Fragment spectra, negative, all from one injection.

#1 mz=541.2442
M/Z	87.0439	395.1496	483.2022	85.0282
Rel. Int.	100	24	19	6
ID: C30H37O9-; most likely C30H38O9 as [M-H]-. No structure assigned. CE 27.5.

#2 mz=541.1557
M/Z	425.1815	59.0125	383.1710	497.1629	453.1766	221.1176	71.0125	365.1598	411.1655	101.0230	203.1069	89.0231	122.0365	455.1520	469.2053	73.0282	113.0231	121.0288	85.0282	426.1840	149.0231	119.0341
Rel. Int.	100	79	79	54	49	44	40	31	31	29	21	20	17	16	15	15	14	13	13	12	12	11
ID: By mass alone: 122.0365 C5H4N3O-. CE 27.5.

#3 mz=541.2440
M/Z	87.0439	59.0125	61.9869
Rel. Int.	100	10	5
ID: Ion formula probably C30H37O9-. CE 27.5.

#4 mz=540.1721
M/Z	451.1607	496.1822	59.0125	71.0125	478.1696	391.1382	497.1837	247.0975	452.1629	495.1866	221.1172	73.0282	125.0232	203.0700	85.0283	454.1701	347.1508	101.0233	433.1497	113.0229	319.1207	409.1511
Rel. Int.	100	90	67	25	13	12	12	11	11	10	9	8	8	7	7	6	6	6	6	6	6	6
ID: Neutral losses: CO2 to 496.1822. CE 27.5.

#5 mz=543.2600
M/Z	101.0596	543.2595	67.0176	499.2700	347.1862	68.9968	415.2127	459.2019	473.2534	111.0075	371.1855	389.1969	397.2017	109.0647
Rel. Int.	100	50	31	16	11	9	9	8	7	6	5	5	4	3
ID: C30H39O9-; most likely C30H40O9 as [M-H]-. No structure assigned. CE 27.5.

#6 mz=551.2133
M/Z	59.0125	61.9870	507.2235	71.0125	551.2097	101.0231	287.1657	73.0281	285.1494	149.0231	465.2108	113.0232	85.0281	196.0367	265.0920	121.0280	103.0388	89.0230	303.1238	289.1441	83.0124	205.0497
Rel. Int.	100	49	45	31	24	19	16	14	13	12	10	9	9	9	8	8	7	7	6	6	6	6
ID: Ion formula probably C27H35O12-. This spectrum alone may not be enough to confirm it. CE 27.5.

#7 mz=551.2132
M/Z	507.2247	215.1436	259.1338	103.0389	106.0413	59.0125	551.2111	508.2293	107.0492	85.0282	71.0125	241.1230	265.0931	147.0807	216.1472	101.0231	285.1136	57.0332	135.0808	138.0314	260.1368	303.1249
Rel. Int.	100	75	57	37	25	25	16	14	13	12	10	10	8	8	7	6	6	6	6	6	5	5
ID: Neutral losses: CO2 to 507.2247. By mass alone: 138.0314 C5H4N3O2-, 106.0413 C5H4N3-. CE 27.5.

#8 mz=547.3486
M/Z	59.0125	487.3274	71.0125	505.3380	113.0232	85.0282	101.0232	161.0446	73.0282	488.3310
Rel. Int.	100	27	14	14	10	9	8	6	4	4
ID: Neutral losses: C2H2O to 505.3380, C2H4O2 to 487.3274. CE 27.5.

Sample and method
Source given for the study: Citrus trifoliata
Instrument: Q Exactive
Data set: Reference metabolome of Citrus trifoliata, several tissues, redundant spectra removed
